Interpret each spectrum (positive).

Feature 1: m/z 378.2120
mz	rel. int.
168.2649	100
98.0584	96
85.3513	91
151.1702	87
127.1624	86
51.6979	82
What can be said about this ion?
Ion formula probably C17H32NO8+. A better scan would help confirm this. Some main peaks are unassigned, so the spectrum may be mixed. Observed at 14.2 min. CE 30.

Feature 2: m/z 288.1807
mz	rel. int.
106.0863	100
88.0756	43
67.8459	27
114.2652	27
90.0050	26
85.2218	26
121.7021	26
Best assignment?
Composition C14H26NO5+; not identified further. (p = 0.91). Observed at 14.2 min. CE 30.
Peak assignments: 88.0756 C4H10NO+; 106.0863 C4H12NO2+

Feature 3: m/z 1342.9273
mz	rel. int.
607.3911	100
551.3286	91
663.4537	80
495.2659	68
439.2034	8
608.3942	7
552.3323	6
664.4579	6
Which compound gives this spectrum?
Ion formula probably C84H130NO8P2+. This ion alone may not settle the call. Some main peaks are unassigned, so the spectrum may be mixed. Observed at 14.2 min. CE 30.

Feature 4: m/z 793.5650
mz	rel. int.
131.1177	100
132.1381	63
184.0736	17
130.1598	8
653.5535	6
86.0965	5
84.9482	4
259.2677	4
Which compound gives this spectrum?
By mass alone: 132.1381 C7H18NO+, 131.1177 C6H15N2O+. Observed at 14.2 min. CE 30.

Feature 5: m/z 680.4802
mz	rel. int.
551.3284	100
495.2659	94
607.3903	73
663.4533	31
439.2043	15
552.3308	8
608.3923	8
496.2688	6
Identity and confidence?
[M+NH4]+ of C42H63O4P, probably Tris(2,4-di-tert-butylphenyl)phosphate, CC(C)(C)c1ccc(OP(=O)(Oc2ccc(C(C)(C)C)cc2C(C)(C)C)Oc2ccc(C(C)(C)C)cc2C(C)(C)C)c(C(C)(C)C)c1. (p = 0.80). Observed at 14.2 min. CE 30.
Structure candidates for C42H63O4P [M+NH4]+, most likely first: Tris(2,4-di-tert-butylphenyl)phosphate, CC(C)(C)c1ccc(OP(=O)(Oc2ccc(C(C)(C)C)cc2C(C)(C)C)Oc2ccc(C(C)(C)C)cc2C(C)(C)C)c(C(C)(C)C)c1: 80%; none of these: 20%
Peak assignments: 495.2659 C30H40O4P+; 551.3284 C34H48O4P+; 607.3903 C38H56O4P+; 663.4533 C42H64O4P+

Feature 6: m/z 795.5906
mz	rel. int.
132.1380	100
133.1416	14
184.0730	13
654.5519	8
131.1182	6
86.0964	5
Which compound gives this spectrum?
By mass alone: 132.1380 C7H18NO+, 86.0964 C5H12N+. Observed at 14.2 min. CE 30.

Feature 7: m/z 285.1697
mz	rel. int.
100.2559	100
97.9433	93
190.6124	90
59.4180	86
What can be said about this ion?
Ion formula probably C15H25O5+. This ion alone may not settle the call. Some main peaks are unassigned, so the spectrum may be mixed. Observed at 14.2 min. CE 30.

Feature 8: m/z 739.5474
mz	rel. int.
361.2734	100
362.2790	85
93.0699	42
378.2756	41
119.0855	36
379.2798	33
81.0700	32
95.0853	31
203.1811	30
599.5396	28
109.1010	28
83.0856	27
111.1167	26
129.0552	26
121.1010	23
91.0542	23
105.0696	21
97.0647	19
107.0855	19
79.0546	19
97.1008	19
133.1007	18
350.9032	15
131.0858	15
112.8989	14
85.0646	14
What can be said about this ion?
Ion formula probably C42H77NO7P+. Class: Glycerophospholipids. What was isolated is the M+1 isotope of that ion. (p = 0.81). Observed at 14.2 min. CE 30.

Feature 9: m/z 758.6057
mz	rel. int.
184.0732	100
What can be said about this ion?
Ion formula probably C43H85NO7P+. (p = 0.87). Observed at 14.2 min. CE 30.
Peak assignments: 184.0732 C5H15NO4P+

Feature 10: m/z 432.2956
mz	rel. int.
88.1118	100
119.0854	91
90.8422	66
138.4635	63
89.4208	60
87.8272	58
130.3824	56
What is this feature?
Ion formula probably C22H42NO7+. A better scan would help confirm this. Some main peaks are unassigned, so the spectrum may be mixed. The spectrum may be mixed. Observed at 14.2 min. CE 30.

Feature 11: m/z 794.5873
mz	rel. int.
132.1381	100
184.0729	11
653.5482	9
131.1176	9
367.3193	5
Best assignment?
By mass alone: 132.1381 C7H18NO+, 131.1176 C6H15N2O+. Observed at 14.2 min. CE 30.

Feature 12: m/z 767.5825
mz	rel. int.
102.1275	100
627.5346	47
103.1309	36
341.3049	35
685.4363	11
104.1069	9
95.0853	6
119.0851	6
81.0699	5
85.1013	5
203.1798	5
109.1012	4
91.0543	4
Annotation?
By mass alone: 119.0851 C9H11+, 104.1069 C5H14NO+, 102.1275 C6H16N+, 95.0853 C7H11+, 81.0699 C6H9+. Observed at 14.2 min. CE 30.

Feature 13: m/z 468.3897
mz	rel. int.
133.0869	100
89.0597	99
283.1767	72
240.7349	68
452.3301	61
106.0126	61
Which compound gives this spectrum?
Ion formula probably C24H54NO7+. Observed at 14.1 min. CE 30.

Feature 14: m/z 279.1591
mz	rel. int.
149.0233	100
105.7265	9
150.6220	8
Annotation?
[M+H]+ of C16H22O4; a weak lead is Dibutyl phthalate, CCCCOC(=O)c1ccccc1C(=O)OCCCC or something close to it. Class: Benzene and substituted derivatives. A better scan would help confirm this. (p = 0.50). Observed at 14.2 min. CE 30.
Structure candidates for C16H22O4 [M+H]+, most likely first: Dibutyl phthalate, CCCCOC(=O)c1ccccc1C(=O)OCCCC: 29%; Diisobutyl phthalate, CC(C)COC(=O)c1ccccc1C(=O)OCC(C)C: 8%; Octyl hydrogen phthalate, CCCCCCCCOC(=O)c1ccccc1C(=O)O: 5%; none of these: 58%
Peak assignments: 149.0233 C8H5O3+

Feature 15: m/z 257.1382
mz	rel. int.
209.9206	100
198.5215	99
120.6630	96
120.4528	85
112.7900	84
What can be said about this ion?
Ion formula probably C13H21O5+. This ion alone may not settle the call. Some main peaks are unassigned, so the spectrum may be mixed. Observed at 14.2 min. CE 30.

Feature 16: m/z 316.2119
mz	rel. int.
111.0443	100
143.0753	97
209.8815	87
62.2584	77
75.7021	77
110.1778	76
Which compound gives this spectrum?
Composition C16H30NO5+; not identified further. Some main peaks are unassigned, so the spectrum may be mixed. The spectrum may be mixed. Observed at 14.1 min. CE 30.

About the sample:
Species: Caenorhabditis elegans
MS platform: Thermo Orbitrap ID-X Tribrid
Sample: genotype: osm-8(dr170) ptr-23(dr180) double mutant; material: whole worms (day 1 adults); method: positive mode lipidomics, C18; medium: NGM plates with OP50, 51 mM NaCl; time: day 1 adult; sample source: C.Elegans tissue
Dataset: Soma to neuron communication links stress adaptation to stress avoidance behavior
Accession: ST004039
